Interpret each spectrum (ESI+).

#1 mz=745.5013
strong (>30%): 195.003 [C3H9NaO6P+]
medium (5-30%): 123.121 196.001 299.268 313.274 [C19H37O3+] 401.208 419.213 [C18H37NaO7P+] 433.227 447.241 550.487 551.500 573.456 743.469
weak (<5%): 121.100 176.991 [C3H7NaO5P+] 429.233 [C20H39NaO6P+] 433.252 [C18H42O9P+] 434.203
-> Best ion formula, uncertain: C38H75NaO10P+. It comes off at 702 s.

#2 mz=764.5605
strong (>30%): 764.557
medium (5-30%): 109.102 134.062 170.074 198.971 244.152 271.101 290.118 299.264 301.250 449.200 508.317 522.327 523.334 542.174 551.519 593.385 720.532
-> Low-mass fragments fit 109.102 C8H13+. It comes off at 606 s.

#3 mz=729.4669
strong (>30%): 195.003 [C3H9NaO6P+]
medium (5-30%): 299.257 [C18H35O3+] 313.274 [C19H37O3+] 419.213 [C18H37NaO7P+] 433.231 557.440 683.397 684.410
weak (<5%): 97.067 110.092 197.015 413.143 431.151 535.447 537.460 685.434 727.518 727.954
-> Ion C37H71NaO10P+, likely [M+Na]+ of C37H71O10P; structure open. Estimated probability 0.90. It comes off at 608 s.

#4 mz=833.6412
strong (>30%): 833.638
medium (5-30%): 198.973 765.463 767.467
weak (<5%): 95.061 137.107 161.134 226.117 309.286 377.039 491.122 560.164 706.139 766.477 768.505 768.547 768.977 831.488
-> Low-mass fragments fit 137.107 C8H13N2+, 95.061 C5H7N2+. It comes off at 692 s.

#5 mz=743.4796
strong (>30%): 195.002 [C3H9NaO6P+]
medium (5-30%): 120.954 176.991 [C3H7NaO5P+] 198.980 [C7H4O5P+] 313.280 433.249 447.238 [C18H40O10P+] 549.502 550.496 551.505 [C35H67O4+ (C3H6NaO6P lost)] 572.473 573.485 740.458 741.503 743.476 [C38H73NaO10P+ (precursor)]
weak (<5%): 327.285 401.227 571.474 [C37H63O4+ (CH10NaO6P lost)]
-> Best ion formula, uncertain: C38H73NaO10P+. It comes off at 718 s.

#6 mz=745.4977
strong (>30%): 194.988
medium (5-30%): 120.960 195.991 197.018 [C3H11NaO6P+] 252.159 299.238 [C21H31O+] 299.324 313.255 313.278 419.157 420.052 448.211 551.458 551.491 552.468 572.424 743.430 743.466
-> Ion C38H75NaO10P+, likely [M+Na]+ of C38H75O10P; structure open. A better scan would help confirm this. Estimated probability 0.93. It comes off at 653 s.

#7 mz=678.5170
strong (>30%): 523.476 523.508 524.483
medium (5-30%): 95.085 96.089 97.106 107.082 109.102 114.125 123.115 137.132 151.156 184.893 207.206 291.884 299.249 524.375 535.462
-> Low-mass fragments fit 109.102 C8H13+. It comes off at 738 s.

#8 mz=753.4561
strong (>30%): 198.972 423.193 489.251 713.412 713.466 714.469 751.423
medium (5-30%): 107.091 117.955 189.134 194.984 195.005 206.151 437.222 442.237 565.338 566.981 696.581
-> Unknown. It comes off at 690 s.

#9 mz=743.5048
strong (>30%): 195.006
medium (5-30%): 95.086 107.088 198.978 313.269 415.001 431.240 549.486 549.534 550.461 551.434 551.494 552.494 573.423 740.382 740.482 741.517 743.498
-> Low-mass fragments fit 95.086 C7H11+. It comes off at 617 s.

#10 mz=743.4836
strong (>30%): 195.003 [C3H9NaO6P+]
medium (5-30%): 195.999 198.976 [C5H5NaO5P+] 401.225 419.221 433.236 447.242 549.478 571.484 633.409 699.455 740.444 743.493
weak (<5%): 176.989 299.261 551.504 571.445 740.393
-> Best ion formula, uncertain: C38H73NaO10P+. It comes off at 672 s.

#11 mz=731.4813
strong (>30%): 195.003 419.209 731.487 [C37H73NaO10P+ (precursor)]
medium (5-30%): 95.094 175.009 313.268 415.210 [C17H36O9P+] 433.254 [C18H42O9P+] 434.242 471.503 508.298 535.463 537.482 539.499 [C34H67O4+ (C3H6NaO6P lost)] 577.479 686.453 687.424 [C34H65NaO10P+ (C3H8 lost)] 729.454
-> Best ion formula, uncertain: C37H73NaO10P+. It comes off at 635 s.

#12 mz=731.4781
strong (>30%): 195.000
medium (5-30%): 135.097 164.122 196.989 293.141 299.251 313.274 [C19H37O3+] 419.196 433.173 433.211 434.978 535.406 535.520 537.464 538.504 552.534 593.333 642.089
-> Best ion formula, uncertain: C37H73NaO10P+. It comes off at 691 s.

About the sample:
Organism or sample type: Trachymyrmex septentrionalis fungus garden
Acquired on: maXis
Run details: extract: DCM:MeOH 2:1; material: fungus garden; method: C18 UHPLC, maXis Q-TOF ESI
Data set: 20180213 NSF FGA metadata MassIVE
